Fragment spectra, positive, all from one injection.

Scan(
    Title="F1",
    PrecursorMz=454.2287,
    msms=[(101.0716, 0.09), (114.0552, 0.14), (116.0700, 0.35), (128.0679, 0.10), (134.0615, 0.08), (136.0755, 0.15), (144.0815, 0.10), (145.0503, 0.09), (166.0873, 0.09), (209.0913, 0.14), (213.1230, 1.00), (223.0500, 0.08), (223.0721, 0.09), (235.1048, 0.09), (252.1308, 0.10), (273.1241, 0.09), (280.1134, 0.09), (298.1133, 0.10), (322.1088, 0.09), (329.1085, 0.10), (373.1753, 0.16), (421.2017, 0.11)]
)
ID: Low-mass fragments fit 116.0700 C5H10NO2+, 101.0716 C4H9N2O+. Tentative formulas, best first: C24H32N5O2S+ (score 0.11, explains 100%). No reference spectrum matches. Observed at 118 s.

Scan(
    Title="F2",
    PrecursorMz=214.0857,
    msms=[(103.0228, 0.10), (136.0898, 0.10), (141.0713, 0.17, "C11H9+ (loss of C2H3NO2)"), (144.0809, 0.36, "C10H10N+ (loss of C3H2O2)"), (147.0658, 0.10), (148.0730, 0.10), (152.9875, 0.09), (153.0243, 0.11), (153.1399, 0.09), (154.0661, 0.13, "C11H8N+ (loss of C2H4O2)"), (160.0721, 0.09), (163.8437, 0.09), (165.1030, 0.09), (167.0720, 0.29), (167.0935, 0.11), (168.0815, 1.00, "C12H10N+ (loss of CH2O2)"), (169.0797, 0.11), (170.1080, 0.11), (171.0816, 0.09, "C12H11O+ (loss of HNCO)"), (184.9493, 0.11), (196.0733, 0.15, "C13H10NO+ (loss of H2O)"), (214.0828, 0.18)]
)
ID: C13H12NO2+; most likely C13H11NO2 as [M+H]+. No structure assigned. Observed at 127 s.

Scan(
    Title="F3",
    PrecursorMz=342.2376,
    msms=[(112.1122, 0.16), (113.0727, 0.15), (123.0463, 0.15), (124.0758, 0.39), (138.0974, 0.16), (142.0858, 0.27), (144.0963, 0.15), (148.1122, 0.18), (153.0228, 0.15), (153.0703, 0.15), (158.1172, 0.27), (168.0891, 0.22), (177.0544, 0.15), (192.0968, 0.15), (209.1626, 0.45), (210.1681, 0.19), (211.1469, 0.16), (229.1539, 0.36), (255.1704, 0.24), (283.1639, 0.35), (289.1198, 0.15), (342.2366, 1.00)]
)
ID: Neutral losses: C3H9N to 283.1639. Low-mass fragments fit 112.1122 C7H14N+. Tentative formulas, best first: C17H32N3O4+ (score 0.09, explains 70%). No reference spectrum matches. Observed at 119 s.

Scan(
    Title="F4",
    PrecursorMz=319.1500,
    msms=[(110.0689, 0.19), (116.0687, 0.19), (136.0723, 0.34, "C3H10N3O3+ (loss of C11H9N3)"), (139.0858, 0.17, "C7H11N2O+ (loss of C7H8N4O2)"), (150.0553, 0.19, "C8H8NO2+ (loss of C6H11N5O)"), (158.0828, 0.18), (159.0101, 0.27), (159.1116, 1.00, "C7H15N2O2+ (loss of C7H4N4O)"), (160.1143, 0.34), (168.0764, 0.19, "C7H10N3O2+ (loss of C7H9N3O)"), (173.1277, 0.22), (177.0200, 0.24), (188.0751, 0.25), (211.0838, 0.34), (220.0706, 0.19, "C10H10N3O3+ (loss of C4H9N3)"), (230.1247, 0.17, "C8H16N5O3+ (loss of C6H3N)"), (231.0797, 0.40), (259.1173, 0.29, "C13H15N4O2+ (loss of CH4N2O)"), (259.1703, 0.19), (277.1289, 0.68, "C13H17N4O3+ (loss of CH2N2)"), (284.1126, 0.51, "C14H14N5O2+ (loss of H2O + NH3)"), (302.1233, 0.30, "C14H16N5O3+ (loss of NH3)")]
)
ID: Ion formula probably C14H19N6O3+. A better scan would help confirm this. Observed at 133 s.

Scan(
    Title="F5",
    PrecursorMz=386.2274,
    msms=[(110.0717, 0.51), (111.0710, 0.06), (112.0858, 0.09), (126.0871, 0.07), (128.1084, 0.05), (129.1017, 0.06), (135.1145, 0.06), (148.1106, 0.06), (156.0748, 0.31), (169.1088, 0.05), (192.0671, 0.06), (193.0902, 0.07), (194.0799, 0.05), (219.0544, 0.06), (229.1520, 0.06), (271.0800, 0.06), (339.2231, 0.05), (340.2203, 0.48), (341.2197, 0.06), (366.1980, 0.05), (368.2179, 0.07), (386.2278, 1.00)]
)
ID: Neutral losses: H2O to 368.2179, CH2O2 to 340.2203. Low-mass fragments fit 128.1084 C7H14NO+. Tentative formulas, best first: C18H32N3O6+ (score 0.49, explains 84%). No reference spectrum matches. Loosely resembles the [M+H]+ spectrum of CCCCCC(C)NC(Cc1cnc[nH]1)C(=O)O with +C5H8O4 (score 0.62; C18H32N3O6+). Observed at 124 s.

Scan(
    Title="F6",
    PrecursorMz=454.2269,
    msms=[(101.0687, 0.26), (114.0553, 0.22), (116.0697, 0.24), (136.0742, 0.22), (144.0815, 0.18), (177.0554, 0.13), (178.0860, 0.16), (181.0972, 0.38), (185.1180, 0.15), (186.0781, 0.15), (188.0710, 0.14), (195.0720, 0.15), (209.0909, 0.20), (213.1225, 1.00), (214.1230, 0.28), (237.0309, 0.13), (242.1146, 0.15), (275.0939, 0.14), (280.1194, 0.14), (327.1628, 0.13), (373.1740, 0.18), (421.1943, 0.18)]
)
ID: Low-mass fragments fit 116.0697 C5H10NO2+, 114.0553 C5H8NO2+. No confident formula. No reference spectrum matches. Observed at 116 s.

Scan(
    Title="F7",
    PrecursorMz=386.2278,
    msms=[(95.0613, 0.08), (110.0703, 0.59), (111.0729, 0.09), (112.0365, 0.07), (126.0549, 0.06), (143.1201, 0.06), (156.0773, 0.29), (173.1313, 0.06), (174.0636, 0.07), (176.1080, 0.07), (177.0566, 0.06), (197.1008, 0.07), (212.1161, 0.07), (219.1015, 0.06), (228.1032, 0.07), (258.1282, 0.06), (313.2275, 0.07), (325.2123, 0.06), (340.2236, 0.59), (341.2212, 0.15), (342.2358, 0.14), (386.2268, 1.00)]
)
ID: Neutral losses: CO2 to 342.2358, CH2O2 to 340.2236. Low-mass fragments fit 95.0613 C5H7N2+. No confident formula. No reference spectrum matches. Observed at 126 s.

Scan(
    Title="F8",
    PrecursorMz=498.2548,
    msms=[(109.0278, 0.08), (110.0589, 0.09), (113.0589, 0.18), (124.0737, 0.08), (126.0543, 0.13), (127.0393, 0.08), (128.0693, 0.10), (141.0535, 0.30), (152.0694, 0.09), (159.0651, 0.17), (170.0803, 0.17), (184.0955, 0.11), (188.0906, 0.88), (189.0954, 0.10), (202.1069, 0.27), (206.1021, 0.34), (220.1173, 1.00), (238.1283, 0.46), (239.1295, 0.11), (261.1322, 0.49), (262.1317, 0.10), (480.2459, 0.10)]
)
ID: Neutral losses: H2O to 480.2459. Tentative formulas, best first: C21H40NO12+ (score 0.69, explains 97%); C25H40NO7S+ (score 0.24, explains 100%). Top candidate: [M+H]+ of C21H39NO12. If C21H40NO12+: peaks explained: 480.2459 C21H38NO11+, 261.1322 C12H21O6+, 238.1283 C9H20NO6+, 220.1173 C9H18NO5+, 206.1021 C8H16NO5+, 202.1069 C9H16NO4+, 188.0906 C8H14NO4+, 184.0955 C9H14NO3+, 170.0803 C8H12NO3+, 159.0651 C7H11O4+, 152.0694 C8H10NO2+, 141.0535 C7H9O3+, 128.0693 C6H10NO2+, 127.0393 C6H7O3+, 126.0543 C6H8NO2+, 124.0737 C7H10NO+, 113.0589 C6H9O2+, 110.0589 C6H8NO+, 109.0278 C6H5O2+. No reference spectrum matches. Observed at 119 s.

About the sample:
Organisms in the study include: Homo sapiens, Rattus norvegicus
MS platform: maXis
Preparation in this study: Stool extracts, C18 reversed-phase UHPLC, Bruker maXis Impact QTOF, positive polarity LC-MS/MS.
Material: stool
Method: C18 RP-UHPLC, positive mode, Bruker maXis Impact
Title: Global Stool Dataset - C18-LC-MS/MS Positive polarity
